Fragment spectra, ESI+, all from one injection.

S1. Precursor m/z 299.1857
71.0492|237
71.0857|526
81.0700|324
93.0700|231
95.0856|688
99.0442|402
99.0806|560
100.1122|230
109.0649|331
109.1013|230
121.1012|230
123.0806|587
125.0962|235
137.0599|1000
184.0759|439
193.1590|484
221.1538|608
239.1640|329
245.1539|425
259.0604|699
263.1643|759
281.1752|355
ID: Precursor loses H2O to 281.1752, 2 H2O to 263.1643, 3 H2O to 245.1539, C2H4O2 to 239.1640. Fragments with one fitting formula: 137.0599 C8H9O2+, 125.0962 C8H13O+, 123.0806 C8H11O+, 109.1013 C8H13+, 109.0649 C7H9O+, 100.1122 C6H14N+, 99.0806 C6H11O+, 99.0442 C5H7O2+, 95.0856 C7H11+, 93.0700 C7H9+, 81.0700 C6H9+, 71.0857 C5H11+, 71.0492 C4H7O+. It comes off at 4.6 min.

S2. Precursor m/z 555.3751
70.0652|107 C4H8N+
100.1122|1000 C6H14N+
150.0551|67 C8H8NO2+
184.1334|258 C10H18NO2+
212.1284|521 C11H18NO3+
325.2123|48 C17H29N2O4+
452.3123|551 C24H42N3O5+
453.3152|83
ID: C28H51N4O7+; most likely C28H50N4O7 as [M+H]+. No structure assigned. Estimated probability 0.86. It comes off at 4.8 min.

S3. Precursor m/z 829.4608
58.0655|729 C3H8N+
86.0965|52 C5H12N+
132.0810|55 C9H10N+
171.1493|264 C9H19N2O+
177.0884|78 C7H9N6+
189.1023|92 C11H13N2O+
195.0989|68 C7H11N6O+
199.1443|338 C10H19N2O2+
207.0990|123 C8H11N6O+
217.0974|162 C12H13N2O2+
238.1552|125 C12H20N3O2+
256.1809|127 C16H22N3+
283.1516|54 C11H19N6O3+
301.1575|47
302.1501|261 C16H20N3O3+
312.1707|533 C18H22N3O2+
313.1744|72
330.1812|173 C18H24N3O3+
358.2126|163 C20H28N3O3+
415.2345|1000
416.2390|116
437.2167|91 C23H33O8+
ID: Best ion formula, uncertain: C44H61N8O8+. Estimated probability 0.81. It comes off at 4.6 min.

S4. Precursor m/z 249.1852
69.0700|202 C5H9+
71.0856|233 C5H11+
81.0700|148 C6H9+
93.0699|212 C7H9+
95.0856|199 C7H11+
99.0805|307 C6H11O+
107.0856|170 C8H11+
109.1013|146 C8H13+
117.0699|191 C9H9+
119.0856|178 C9H11+
121.1013|151
133.1013|315
135.0806|244 C9H11O+
163.0390|770
165.0547|161
181.0497|280
189.1639|296 C14H21+ loss of C2H4O2
203.1068|166
203.1796|152 C15H23+ loss of CH2O2
231.1018|179
231.1745|499 C16H23O+ loss of H2O
249.1849|1000 C16H25O2+ precursor
ID: The ion is C16H25O2+. Estimated probability 1.00. It comes off at 4.6 min.

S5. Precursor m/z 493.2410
81.0700|18 C6H9+
93.0700|13 C7H9+
95.0856|17 C7H11+
109.0649|13 C7H9O+
109.1013|15 C8H13+
121.0649|35 C8H9O+
132.0444|12
150.0551|30
181.0838|26 C8H14NaO3+
195.1001|12 C9H16NaO3+
198.0878|24
225.1097|45 C10H18NaO4+
239.1257|32 C11H20NaO4+
277.1051|32 C13H18NaO5+
291.1206|42 C14H20NaO5+
316.1249|14
333.1312|23 C16H22NaO6+
347.1466|15 C17H24NaO6+
351.1415|195 C16H24NaO7+
352.1446|29
365.1570|106 C17H26NaO7+
493.2399|1000 C24H38NaO9+ precursor
ID: Best ion formula, uncertain: C24H38NaO9+. Estimated probability 0.81. It comes off at 4.6 min.

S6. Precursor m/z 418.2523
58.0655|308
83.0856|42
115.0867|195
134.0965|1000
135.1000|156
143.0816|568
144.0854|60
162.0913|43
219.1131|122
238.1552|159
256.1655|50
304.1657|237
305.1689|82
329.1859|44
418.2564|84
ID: C22H33N4O4+; most likely C22H32N4O4 as [M+H]+. No structure assigned. Likely class: Carboxylic acids and derivatives. What was isolated is the M+1 isotope of that ion. Estimated probability 0.82. It comes off at 4.6 min.

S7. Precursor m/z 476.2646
81.0700|361 C6H9+
85.0649|292 C5H9O+
93.0700|263 C7H9+
95.0856|333 C7H11+
105.0700|323 C8H9+
107.0856|285 C8H11+
119.0856|233 C9H11+
121.1013|277
123.1168|220
145.1013|893 C11H13+
146.0601|370 C9H8NO+
159.1169|430 C12H15+
161.0962|245 C11H13O+
161.1325|404 C12H17+
163.1118|581 C11H15O+
174.0551|709 C10H8NO2+
176.0705|222 C10H10NO2+
185.1326|431 C14H17+
189.0912|264 C12H13O2+
192.0656|1000 C10H10NO3+
203.1432|790 C14H19O+
221.1538|396 C14H21O2+
ID: Best ion formula, uncertain: C26H38NO7+. Estimated probability 0.81. It comes off at 4.6 min.

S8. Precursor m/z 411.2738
81.0700|272 C6H9+
93.0700|243 C7H9+
95.0856|300 C7H11+
107.0856|358 C8H11+
109.0650|251 C7H9O+
109.1013|207 C8H13+
119.0857|231 C9H11+
121.1013|315
127.0755|214 C7H11O2+
133.1013|224
135.0806|190 C9H11O+
135.1170|254 C10H15+
145.1013|264 C11H13+
147.1170|215 C11H15+
149.0963|193 C10H13O+
159.1170|231 C12H15+
161.1326|189 C12H17+
163.1118|217 C11H15O+
269.1903|372
357.2426|490 C23H33O3+ loss of 3 H2O
375.2532|1000 C23H35O4+ loss of 2 H2O
376.2566|185
ID: Best ion formula, uncertain: C23H39O6+. Estimated probability 0.59. It comes off at 4.7 min.

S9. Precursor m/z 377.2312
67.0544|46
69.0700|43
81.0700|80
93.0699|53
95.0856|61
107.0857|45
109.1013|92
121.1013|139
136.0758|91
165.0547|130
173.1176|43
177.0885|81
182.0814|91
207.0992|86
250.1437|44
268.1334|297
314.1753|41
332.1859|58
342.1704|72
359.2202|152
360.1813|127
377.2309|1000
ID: Best ion formula, uncertain: C22H33O5+. This scan alone may not settle the call. It comes off at 4.8 min.

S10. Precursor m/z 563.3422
86.0965|64 C5H12N+
100.1121|70 C6H14N+
184.1332|52 C10H18NO2+
212.1283|85 C11H18NO3+
234.1100|50 C11H17NNaO3+
251.1368|112 C11H20N2NaO3+
252.1205|173 C11H19NNaO4+
319.1991|61 C16H28N2NaO3+
351.1889|57
362.2050|112 C17H29N3NaO4+
365.2047|917
366.2079|105
376.2208|51 C18H31N3NaO4+
416.2883|130 C22H39N3NaO3+
430.3045|40 C23H41N3NaO3+
460.2784|1000 C23H39N3NaO5+
461.2815|163
474.2941|134 C24H41N3NaO5+ loss of C3H7NO2
478.2887|305 C23H41N3NaO6+ loss of C4H7NO
479.2918|52
563.3413|964 C27H48N4NaO7+ precursor
ID: C27H48N4NaO7+; most likely C27H48N4O7 as [M+Na]+. No structure assigned. Estimated probability 0.81. It comes off at 4.6 min.

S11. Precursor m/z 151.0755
67.0544|35 C5H7+ loss of C4H4O2
81.0700|57 C6H9+ loss of C3H2O2
87.0041|89
88.0232|41
91.0543|276 C7H7+ loss of C2H4O2
93.0700|56 C7H9+ loss of C2H2O2
95.0492|85 C6H7O+ loss of C3H4O
95.0856|57 C7H11+ loss of C2O2
105.0700|91 C8H9+ loss of CH2O2
107.0856|56 C8H11+ loss of CO2
109.0649|47 C7H9O+ loss of C2H2O
109.1013|35
110.0202|56
110.0602|396
119.0493|324 C8H7O+ loss of CH4O
123.0443|30 C7H7O2+ loss of C2H4
123.0805|74 C8H11O+ loss of CO
132.0446|128
133.1013|71
134.0601|35
137.0600|41 C8H9O2+ loss of CH2
151.0754|1000 C9H11O2+ precursor
ID: The ion is C9H11O2+. Estimated probability 0.91. It comes off at 4.8 min.
Structure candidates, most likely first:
2-Methoxy-4-vinylphenol, C=Cc1ccc(O)c(OC)c1 as [M+H]+ (0.08)
4-(1-hydroxyethyl)-2-methoxyphenol, COc1cc(C(C)O)ccc1O as [M+H-H2O]+ (0.05)
something else (0.87)

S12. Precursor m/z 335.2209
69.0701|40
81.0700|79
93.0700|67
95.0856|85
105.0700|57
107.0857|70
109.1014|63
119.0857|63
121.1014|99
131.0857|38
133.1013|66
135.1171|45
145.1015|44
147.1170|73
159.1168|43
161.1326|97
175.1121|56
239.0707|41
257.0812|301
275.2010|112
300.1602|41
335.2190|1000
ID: Precursor loses C2H4O2 to 275.2010. Fragments with one fitting formula: 161.1326 C12H17+, 159.1168 C12H15+, 147.1170 C11H15+, 145.1015 C11H13+, 135.1171 C10H15+, 131.0857 C10H11+, 119.0857 C9H11+, 109.1014 C8H13+, 107.0857 C8H11+, 105.0700 C8H9+, 95.0856 C7H11+, 93.0700 C7H9+, 81.0700 C6H9+, 69.0701 C5H9+. It comes off at 4.7 min.

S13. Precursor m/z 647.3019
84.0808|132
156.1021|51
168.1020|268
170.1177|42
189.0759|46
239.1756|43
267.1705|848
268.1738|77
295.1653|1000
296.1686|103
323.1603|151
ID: Fragments with one fitting formula: 156.1021 C8H14NO2+, 84.0808 C5H10N+. It comes off at 4.7 min.

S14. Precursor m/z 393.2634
81.0700|445 C6H9+
93.0700|387 C7H9+
95.0856|770 C7H11+
107.0857|498 C8H11+
109.0650|478 C7H9O+
109.1013|407 C8H13+
119.0857|387 C9H11+
121.1013|376
123.0806|373 C8H11O+
127.0756|323 C7H11O2+
133.1014|373
145.1014|404 C11H13+
147.1171|330 C11H15+
149.0235|529 C8H5O3+
159.1169|422 C12H15+
173.1326|333 C13H17+
333.2038|1000
342.1702|422
357.2426|563 C23H33O3+ loss of 2 H2O
360.1810|436
375.2131|375
375.2546|604 C23H35O4+ loss of H2O
ID: Best ion formula, uncertain: C23H37O5+. Estimated probability 0.89. It comes off at 4.7 min.

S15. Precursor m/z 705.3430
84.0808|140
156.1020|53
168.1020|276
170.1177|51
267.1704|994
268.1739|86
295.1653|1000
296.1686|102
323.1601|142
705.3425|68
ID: Fragments with one fitting formula: 170.1177 C9H16NO2+, 156.1020 C8H14NO2+, 84.0808 C5H10N+. It comes off at 4.8 min.

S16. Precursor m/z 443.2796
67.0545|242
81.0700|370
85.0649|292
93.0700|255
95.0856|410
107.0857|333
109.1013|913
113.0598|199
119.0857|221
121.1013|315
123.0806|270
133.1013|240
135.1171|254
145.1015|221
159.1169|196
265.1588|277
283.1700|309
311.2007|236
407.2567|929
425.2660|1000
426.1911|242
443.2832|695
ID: Fragments with one fitting formula: 159.1169 C12H15+, 145.1015 C11H13+, 135.1171 C10H15+, 123.0806 C8H11O+, 119.0857 C9H11+, 113.0598 C6H9O2+, 109.1013 C8H13+, 107.0857 C8H11+, 95.0856 C7H11+, 93.0700 C7H9+, 85.0649 C5H9O+, 81.0700 C6H9+, 67.0545 C5H7+. It comes off at 4.7 min.

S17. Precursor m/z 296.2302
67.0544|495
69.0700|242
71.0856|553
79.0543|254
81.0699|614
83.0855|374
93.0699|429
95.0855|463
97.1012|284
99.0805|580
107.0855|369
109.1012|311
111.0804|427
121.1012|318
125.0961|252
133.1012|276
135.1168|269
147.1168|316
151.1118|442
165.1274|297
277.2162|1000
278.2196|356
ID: A weak lead: FA 18:3;O, C18H30O3, [M+H]+. What was isolated is the M+1 isotope of that ion. Estimated probability 0.52. It comes off at 4.6 min.

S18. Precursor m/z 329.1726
67.0544|27 C5H7+
81.0700|55 C6H9+
93.0700|35 C7H9+
95.0856|57 C7H11+
100.0758|29
107.0856|35 C8H11+
109.1012|41 C8H13+
119.0857|31 C9H11+
121.1013|41
133.1014|44
135.1169|23 C10H15+
137.1326|25 C10H17+
145.1014|22 C11H13+
147.1169|24 C11H15+
174.0553|26
266.1543|27
275.2009|52
293.2132|37
294.1490|69
310.2162|26
312.1597|136
329.1728|1000 C18H26NaO4+ precursor
ID: C18H26NaO4+; most likely C18H26O4 as [M+Na]+. No structure assigned. This scan alone may not settle the call. Estimated probability 0.75. It comes off at 4.8 min.

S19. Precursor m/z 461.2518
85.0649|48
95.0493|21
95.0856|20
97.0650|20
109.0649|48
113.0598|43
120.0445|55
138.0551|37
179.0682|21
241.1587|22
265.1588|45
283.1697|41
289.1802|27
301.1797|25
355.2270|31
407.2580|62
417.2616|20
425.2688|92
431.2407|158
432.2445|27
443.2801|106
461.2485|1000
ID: Precursor loses CH2O to 431.2407, CO2 to 417.2616. Fragments with one fitting formula: 138.0551 C7H8NO2+, 113.0598 C6H9O2+, 109.0649 C7H9O+, 97.0650 C6H9O+, 95.0856 C7H11+, 95.0493 C6H7O+, 85.0649 C5H9O+. It comes off at 4.7 min.

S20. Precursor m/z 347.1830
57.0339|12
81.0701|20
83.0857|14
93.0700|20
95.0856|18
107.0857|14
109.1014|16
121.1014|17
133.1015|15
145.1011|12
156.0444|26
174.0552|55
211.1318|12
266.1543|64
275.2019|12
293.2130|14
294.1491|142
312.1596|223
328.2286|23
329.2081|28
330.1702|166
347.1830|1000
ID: The ion is C18H28NaO5+. Another ion of the same compound would help confirm this. It comes off at 4.8 min.

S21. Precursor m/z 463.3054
67.0544|254 C5H7+
85.0649|848 C5H9O+
95.0492|231 C6H7O+
95.0856|182 C7H11+
113.0598|833 C6H9O2+
120.0445|511
121.1012|102
125.0962|101 C8H13O+
137.0963|157 C9H13O+
138.0551|345
145.1013|99 C11H13+
198.0874|99
220.1004|101
267.1746|204
285.1850|625 C19H25O2+
289.1800|242 C18H25O3+
297.2213|224 C21H29O+
387.2528|306 C24H35O4+ loss of C3H8O2
409.2729|249 C27H37O3+ loss of 3 H2O
427.2840|359 C27H39O4+ loss of 2 H2O
445.2951|1000 C27H41O5+ loss of H2O
446.2983|167
ID: C27H43O6+; most likely C27H42O6 as [M+H]+. No structure assigned. Likely class: Steroids and steroid derivatives. Estimated probability 0.80. It comes off at 4.8 min.

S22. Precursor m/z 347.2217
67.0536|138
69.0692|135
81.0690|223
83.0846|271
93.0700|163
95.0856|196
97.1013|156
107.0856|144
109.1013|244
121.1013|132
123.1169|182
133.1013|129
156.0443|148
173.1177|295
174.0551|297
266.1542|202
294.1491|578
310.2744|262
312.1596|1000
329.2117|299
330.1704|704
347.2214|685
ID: The ion is C21H31O4+. It comes off at 4.7 min.

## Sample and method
Organism or sample type: Alternaria
Mass spectrometer: Q Exactive
Material: fungal culture extract
Extract: ethyl acetate
Method: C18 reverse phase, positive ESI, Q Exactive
Time: 3 weeks
Dataset: Chemical and Genetic Fungal Diversity
